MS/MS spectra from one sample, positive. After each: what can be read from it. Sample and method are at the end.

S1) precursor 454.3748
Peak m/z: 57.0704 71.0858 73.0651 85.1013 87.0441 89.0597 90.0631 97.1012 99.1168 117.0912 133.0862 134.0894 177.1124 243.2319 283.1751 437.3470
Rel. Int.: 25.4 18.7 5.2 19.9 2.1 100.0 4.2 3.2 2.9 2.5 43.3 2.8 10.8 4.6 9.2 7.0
ann: [C4H9+] [C5H11+] [C4H9O+] [C6H13+] - [C4H9O2+] - - - - [C6H13O3+] - [C8H17O4+] [C15H31O2+] [C12H27O7+] [C23H49O7+ loss of NH3]
Interpretation: [M+NH4]+ of C23H48O7; a weak lead is CCCCCCCCCCCOCCOCCOCCOCCOCCOCCO or something close to it. Class: Organooxygen compounds. RT = 5.7 min.
Structure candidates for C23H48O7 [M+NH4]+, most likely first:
- CCCCCCCCCCCOCCOCCOCCOCCOCCOCCO: 0.67
- something else: 0.33

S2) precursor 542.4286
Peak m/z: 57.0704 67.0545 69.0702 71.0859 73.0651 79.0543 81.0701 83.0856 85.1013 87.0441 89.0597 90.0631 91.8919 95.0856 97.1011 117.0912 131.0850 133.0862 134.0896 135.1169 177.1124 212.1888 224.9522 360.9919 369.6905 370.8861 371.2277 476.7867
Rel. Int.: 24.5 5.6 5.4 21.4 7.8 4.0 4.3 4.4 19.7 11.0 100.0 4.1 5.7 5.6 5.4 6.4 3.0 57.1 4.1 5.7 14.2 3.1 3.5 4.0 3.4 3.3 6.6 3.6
ann: [C4H9+] [C5H7+] [C5H9+] [C5H11+] [C4H9O+] - [C6H9+] [C6H11+] [C6H13+] [C4H7O2+] [C4H9O2+] - - [C7H11+] [C7H13+] [C6H13O2+] - [C6H13O3+] - [C10H15+] [C8H17O4+] - - - - - [C16H35O9+] -
Interpretation: [M+NH4]+ of C27H56O9; a weak lead is CCCCCCCCCCCOCCOCCOCCOCCOCCOCCOCCOCCO or something close to it. RT = 5.7 min.
Structure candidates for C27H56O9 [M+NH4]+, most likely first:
- CCCCCCCCCCCOCCOCCOCCOCCOCCOCCOCCOCCO: 0.58
- something else: 0.42

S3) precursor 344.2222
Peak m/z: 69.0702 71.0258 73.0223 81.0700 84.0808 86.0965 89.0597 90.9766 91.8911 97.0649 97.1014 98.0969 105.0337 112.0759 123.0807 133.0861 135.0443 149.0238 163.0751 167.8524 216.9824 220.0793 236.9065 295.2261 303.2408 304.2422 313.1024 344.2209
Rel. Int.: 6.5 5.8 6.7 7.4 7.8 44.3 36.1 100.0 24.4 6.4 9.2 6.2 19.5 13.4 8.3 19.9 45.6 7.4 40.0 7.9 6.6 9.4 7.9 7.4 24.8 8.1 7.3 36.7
ann: [C5H9+] - - [C6H9+] [C5H10N+] [C5H12N+] - - - [C6H9O+] [C7H13+] [C6H12N+] [C7H5O+] [C6H10NO+] [C8H11O+] - [C8H7O2+] [C8H5O3+] [C10H11O2+] - - - - - - - - [C21H30NO3+ precursor]
Interpretation: Likely formula C21H29NO3 ([M+H]+, ion C21H30NO3+). RT = 5.7 min.
Structure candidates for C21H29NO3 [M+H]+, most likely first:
- Piperolein B, O=C(CCCCCCC=Cc1ccc2c(c1)OCO2)N1CCCCC1: 0.30
- CC(CCCCC=Cc1ccc2c(c1)OCO2)C(=O)N1CCCCC1 (in silico): 0.03
- something else: 0.67

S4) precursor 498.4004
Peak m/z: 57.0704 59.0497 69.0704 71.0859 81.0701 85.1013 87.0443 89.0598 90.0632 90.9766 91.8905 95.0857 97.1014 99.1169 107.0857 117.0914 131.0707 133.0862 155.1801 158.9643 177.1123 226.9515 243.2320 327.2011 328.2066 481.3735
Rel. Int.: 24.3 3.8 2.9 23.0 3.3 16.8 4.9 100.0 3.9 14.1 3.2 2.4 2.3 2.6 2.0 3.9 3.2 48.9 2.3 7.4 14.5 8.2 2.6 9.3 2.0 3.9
ann: [C4H9+] - - [C5H11+] - [C6H13+] [C4H7O2+] [C4H9O2+] - - - - - - - - - [C6H13O3+] - - [C8H17O4+] - - [C14H31O8+] - -
Interpretation: [M+NH4]+ of C25H52O8; a weak lead is CCCCCCCCCCCOCCOCCOCCOCCOCCOCCOCCO or something close to it. Class: Organooxygen compounds. RT = 5.7 min.
Structure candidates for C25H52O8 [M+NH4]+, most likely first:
- CCCCCCCCCCCOCCOCCOCCOCCOCCOCCOCCO: 0.67
- something else: 0.33

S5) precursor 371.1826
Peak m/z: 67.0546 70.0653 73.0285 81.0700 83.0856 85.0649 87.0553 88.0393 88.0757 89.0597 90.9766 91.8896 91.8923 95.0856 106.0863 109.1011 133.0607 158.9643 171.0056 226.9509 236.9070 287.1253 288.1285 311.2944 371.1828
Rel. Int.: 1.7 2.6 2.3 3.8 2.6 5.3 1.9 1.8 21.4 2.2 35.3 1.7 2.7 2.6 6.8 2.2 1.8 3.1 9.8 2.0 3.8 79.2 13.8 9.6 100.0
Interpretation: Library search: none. No confident formula. Small ions: 106.0863 C4H12NO2+, 88.0757 C4H10NO+, 85.0649 C5H9O+. RT = 5.7 min

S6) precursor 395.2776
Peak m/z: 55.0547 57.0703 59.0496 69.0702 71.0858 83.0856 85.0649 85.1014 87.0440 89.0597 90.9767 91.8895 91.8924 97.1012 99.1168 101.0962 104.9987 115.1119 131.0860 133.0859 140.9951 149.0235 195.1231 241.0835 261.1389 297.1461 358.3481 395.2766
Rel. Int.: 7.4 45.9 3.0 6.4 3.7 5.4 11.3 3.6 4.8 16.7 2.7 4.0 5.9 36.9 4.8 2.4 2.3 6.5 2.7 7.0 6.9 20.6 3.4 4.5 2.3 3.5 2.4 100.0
ann: [C4H7+] [C4H9+] [C3H7O+] [C5H9+] [C5H11+] [C6H11+] [C5H9O+] [C6H13+] [C4H7O2+] - - - - [C7H13+] [C7H15+] [C6H13O+] - [C7H15O+] [C10H11+] - - - [C8H19O5+] - - - - [C21H40NaO5+ precursor]
Interpretation: Likely formula C21H40O5 ([M+Na]+, ion C21H40NaO5+). Another ion of the same compound would help confirm this. RT = 5.7 min

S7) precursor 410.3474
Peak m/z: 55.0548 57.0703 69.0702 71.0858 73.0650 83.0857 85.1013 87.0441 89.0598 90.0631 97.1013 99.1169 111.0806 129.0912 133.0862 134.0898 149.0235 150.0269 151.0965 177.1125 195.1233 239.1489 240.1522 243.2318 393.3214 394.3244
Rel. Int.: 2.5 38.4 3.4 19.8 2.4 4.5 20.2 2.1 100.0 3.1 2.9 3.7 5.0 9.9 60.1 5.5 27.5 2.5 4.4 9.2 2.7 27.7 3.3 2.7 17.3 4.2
ann: - [C4H9+] - [C5H11+] - [C6H11+] [C6H13+] - - - - - [C7H11O+] [C7H13O2+] - - - - [C6H15O4+] - - [C10H23O6+] - - [C21H45O6+ loss of NH3] -
Interpretation: [M+NH4]+ of C21H44O6; a weak lead is 2-[2-[2-[2-(2-undecoxyethoxy)ethoxy]ethoxy]ethoxy]ethanol, CCCCCCCCCCCOCCOCCOCCOCCOCCO or something close to it. RT = 5.8 min.
Structure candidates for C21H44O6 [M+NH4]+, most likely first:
- 2-[2-[2-[2-(2-undecoxyethoxy)ethoxy]ethoxy]ethoxy]ethanol, CCCCCCCCCCCOCCOCCOCCOCCOCCO: 0.55
- CC(C)CCCCCCCCOCCOCCOCCOCCOCCO: 0.06
- CCCCCCCC(C)CCOCCOCCOCCOCCOCCO: 0.05
- CCC(C)CCCCCCCOCCOCCOCCOCCOCCO: 0.05
- something else: 0.29

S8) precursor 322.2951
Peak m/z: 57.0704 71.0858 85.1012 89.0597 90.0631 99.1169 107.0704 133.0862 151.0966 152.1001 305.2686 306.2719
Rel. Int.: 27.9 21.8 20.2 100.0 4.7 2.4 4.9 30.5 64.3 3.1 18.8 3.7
ann: [C4H9+] [C5H11+] [C6H13+] - - - [C4H11O3+] - [C6H15O4+] - [C17H37O4+ loss of NH3] -
Interpretation: [M+NH4]+ of C17H36O4; probably 2-[2-(2-undecoxyethoxy)ethoxy]ethanol, CCCCCCCCCCCOCCOCCOCCO or a near isomer. Class: Organooxygen compounds. RT = 5.8 min.
Structure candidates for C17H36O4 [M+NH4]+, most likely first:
- 2-[2-(2-undecoxyethoxy)ethoxy]ethanol, CCCCCCCCCCCOCCOCCOCCO: 0.72
- something else: 0.28

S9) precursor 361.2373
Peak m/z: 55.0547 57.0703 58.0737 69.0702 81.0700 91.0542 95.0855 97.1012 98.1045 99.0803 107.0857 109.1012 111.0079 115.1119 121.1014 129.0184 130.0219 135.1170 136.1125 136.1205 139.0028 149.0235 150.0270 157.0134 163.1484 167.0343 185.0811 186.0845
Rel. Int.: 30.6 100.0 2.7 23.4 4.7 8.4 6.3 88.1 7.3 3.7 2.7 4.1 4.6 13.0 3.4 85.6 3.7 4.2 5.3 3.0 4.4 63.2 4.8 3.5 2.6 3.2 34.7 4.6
ann: [C4H7+] [C4H9+] - [C5H9+] [C6H9+] [C7H7+] [C7H11+] [C7H13+] - - - [C8H13+] [C5H3O3+] [C7H15O+] - [C5H5O4+] - [C10H15+] - - - [C8H5O3+] - - - - [C9H13O4+] -
Interpretation: Likely formula C22H32O4 ([M+H]+, ion C22H33O4+). RT = 5.8 min

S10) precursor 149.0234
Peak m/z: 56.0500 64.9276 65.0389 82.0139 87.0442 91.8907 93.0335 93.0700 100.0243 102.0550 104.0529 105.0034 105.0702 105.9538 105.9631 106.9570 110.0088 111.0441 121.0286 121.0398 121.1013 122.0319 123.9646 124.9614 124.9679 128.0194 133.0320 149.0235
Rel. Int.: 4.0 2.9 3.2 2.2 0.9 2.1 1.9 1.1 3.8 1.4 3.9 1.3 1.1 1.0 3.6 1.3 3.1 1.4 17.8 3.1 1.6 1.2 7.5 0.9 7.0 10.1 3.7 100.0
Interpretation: The ion is C8H5O3+. May be an in-source fragment. RT = 5.8 min

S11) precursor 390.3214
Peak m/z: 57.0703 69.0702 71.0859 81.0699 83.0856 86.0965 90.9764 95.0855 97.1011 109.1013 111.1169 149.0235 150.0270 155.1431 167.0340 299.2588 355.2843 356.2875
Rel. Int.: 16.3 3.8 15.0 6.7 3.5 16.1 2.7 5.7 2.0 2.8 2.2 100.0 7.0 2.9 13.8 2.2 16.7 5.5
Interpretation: Likely formula C21H40O5 ([M+NH4]+, ion C21H44NO5+). RT = 5.8 min

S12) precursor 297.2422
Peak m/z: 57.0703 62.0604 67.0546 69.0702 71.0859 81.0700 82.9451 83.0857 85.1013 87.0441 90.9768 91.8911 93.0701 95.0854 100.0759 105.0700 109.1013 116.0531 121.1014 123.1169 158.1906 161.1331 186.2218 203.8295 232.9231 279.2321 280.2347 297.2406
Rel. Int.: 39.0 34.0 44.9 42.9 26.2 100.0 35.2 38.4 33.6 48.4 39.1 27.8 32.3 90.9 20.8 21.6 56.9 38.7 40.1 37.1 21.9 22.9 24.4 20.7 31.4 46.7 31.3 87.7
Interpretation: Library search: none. No confident formula. Mass differences fit H2O to 279.2321. Small ions: 158.1906 C10H24N+, 123.1169 C9H15+, 121.1014 C9H13+, 109.1013 C8H13+, 95.0854 C7H11+, 93.0701 C7H9+, 87.0441 C4H7O2+, 85.1013 C6H13+, 83.0857 C6H11+, 81.0700 C6H9+, 71.0859 C5H11+, 69.0702 C5H9+, 67.0546 C5H7+, 62.0604 C2H8NO+, 57.0703 C4H9+. RT = 5.8 min

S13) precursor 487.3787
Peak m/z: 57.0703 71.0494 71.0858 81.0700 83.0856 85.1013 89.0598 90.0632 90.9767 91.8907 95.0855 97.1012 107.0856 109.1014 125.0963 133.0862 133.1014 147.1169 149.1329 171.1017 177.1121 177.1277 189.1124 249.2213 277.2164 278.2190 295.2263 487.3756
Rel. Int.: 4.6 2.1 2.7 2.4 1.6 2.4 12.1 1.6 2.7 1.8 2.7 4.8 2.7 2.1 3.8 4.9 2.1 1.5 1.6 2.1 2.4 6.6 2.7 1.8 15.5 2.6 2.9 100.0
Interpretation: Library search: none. No confident formula. Small ions: 171.1017 C9H15O3+, 149.1329 C11H17+, 147.1169 C11H15+, 133.1014 C10H13+, 133.0862 C6H13O3+, 125.0963 C8H13O+, 109.1014 C8H13+, 107.0856 C8H11+, 97.1012 C7H13+, 95.0855 C7H11+, 89.0598 C4H9O2+, 85.1013 C6H13+, 83.0856 C6H11+, 81.0700 C6H9+, 71.0858 C5H11+, 71.0494 C4H7O+, 57.0703 C4H9+. RT = 5.8 min

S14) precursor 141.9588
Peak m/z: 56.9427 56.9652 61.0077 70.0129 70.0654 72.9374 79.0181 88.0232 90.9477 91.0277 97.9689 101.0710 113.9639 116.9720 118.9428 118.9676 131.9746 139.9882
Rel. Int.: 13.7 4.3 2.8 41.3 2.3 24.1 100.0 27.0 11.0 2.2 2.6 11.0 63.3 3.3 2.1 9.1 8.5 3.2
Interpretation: Likely inorganic or metal-containing ion. RT = 5.8 min

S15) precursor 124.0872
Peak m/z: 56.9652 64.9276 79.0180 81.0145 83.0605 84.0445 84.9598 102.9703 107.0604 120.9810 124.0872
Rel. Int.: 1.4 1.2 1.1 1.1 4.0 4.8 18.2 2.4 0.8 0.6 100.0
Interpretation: Tentative composition C6H10N3+. This spectrum alone may not be enough to confirm it. RT = 5.9 min

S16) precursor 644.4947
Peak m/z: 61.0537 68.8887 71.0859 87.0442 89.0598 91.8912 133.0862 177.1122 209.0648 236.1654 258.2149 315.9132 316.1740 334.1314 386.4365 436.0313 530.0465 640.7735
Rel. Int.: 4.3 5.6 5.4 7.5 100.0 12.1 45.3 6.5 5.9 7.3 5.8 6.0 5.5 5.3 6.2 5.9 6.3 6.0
ann: - - [C5H11+] [C4H7O2+] [C4H9O2+] - [C6H13O3+] [C8H17O4+] [C7H13O7+] [C14H22NO2+] - - - - - - - -
Interpretation: [M+NH4]+ of C32H66O11; a weak lead is CCCCCCCCCCCCOCCOCCOCCOCCOCCOCCOCCOCCOCCOCCO or something close to it. RT = 5.9 min.
Structure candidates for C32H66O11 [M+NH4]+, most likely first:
- CCCCCCCCCCCCOCCOCCOCCOCCOCCOCCOCCOCCOCCOCCO: 0.60
- something else: 0.40

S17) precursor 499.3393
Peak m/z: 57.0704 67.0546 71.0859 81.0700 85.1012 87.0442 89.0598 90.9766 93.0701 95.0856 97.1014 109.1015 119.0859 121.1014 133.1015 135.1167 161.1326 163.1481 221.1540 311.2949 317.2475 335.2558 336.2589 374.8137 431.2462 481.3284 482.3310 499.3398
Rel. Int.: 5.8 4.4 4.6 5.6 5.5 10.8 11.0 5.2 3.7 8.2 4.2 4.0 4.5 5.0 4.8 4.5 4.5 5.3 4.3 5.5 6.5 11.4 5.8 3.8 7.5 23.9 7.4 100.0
ann: [C4H9+] [C5H7+] [C5H11+] [C6H9+] [C6H13+] [C4H7O2+] - - [C7H9+] [C7H11+] [C7H13+] [C8H13+] [C9H11+] [C9H13+] [C10H13+] [C10H15+] [C12H17+] [C12H19+] [C14H21O2+] [C20H39O2+] [C21H33O2+] [C19H36NaO3+] - - - [C29H46NaO4+ loss of H2O] - [C29H48NaO5+ precursor]
Interpretation: Tentative composition C29H48NaO5+. RT = 5.9 min

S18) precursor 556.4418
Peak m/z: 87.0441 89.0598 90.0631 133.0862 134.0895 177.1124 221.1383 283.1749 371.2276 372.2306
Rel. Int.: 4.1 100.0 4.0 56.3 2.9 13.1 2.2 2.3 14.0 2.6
ann: [C4H7O2+] [C4H9O2+] - [C6H13O3+] - [C8H17O4+] - - [C16H35O9+] -
Interpretation: [M+NH4]+ of C28H58O9; probably Octaethylene glycol monododecyl ether, CCCCCCCCCCCCOCCOCCOCCOCCOCCOCCOCCOCCO or a near isomer. Class: Organooxygen compounds. RT = 5.9 min.
Structure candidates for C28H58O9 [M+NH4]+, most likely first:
- Octaethylene glycol monododecyl ether, CCCCCCCCCCCCOCCOCCOCCOCCOCCOCCOCCOCCO: 0.74
- something else: 0.26

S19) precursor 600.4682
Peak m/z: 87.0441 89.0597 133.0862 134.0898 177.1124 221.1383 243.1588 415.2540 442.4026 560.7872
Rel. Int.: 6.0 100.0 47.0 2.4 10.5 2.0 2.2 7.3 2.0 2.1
ann: [C4H7O2+] [C4H9O2+] [C6H13O3+] - [C8H17O4+] - - [C18H39O10+] - -
Interpretation: [M+NH4]+ of C30H62O10; probably Polidocanol, CCCCCCCCCCCCOCCOCCOCCOCCOCCOCCOCCOCCOCCO or a near isomer. RT = 5.9 min.
Structure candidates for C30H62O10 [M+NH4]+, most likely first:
- Polidocanol, CCCCCCCCCCCCOCCOCCOCCOCCOCCOCCOCCOCCOCCO: 0.85
- something else: 0.15

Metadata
Species: Homo sapiens
Acquired on: Q Exactive
Study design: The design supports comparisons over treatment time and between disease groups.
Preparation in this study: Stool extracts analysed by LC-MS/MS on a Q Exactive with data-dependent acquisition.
Run details: material: feces; clinical group: inflammatory bowel disease; time: week 6
Title: Untargeted Metabolomics Samples UCSD
Tags: untargeted metabolomics, LCMS
Accession: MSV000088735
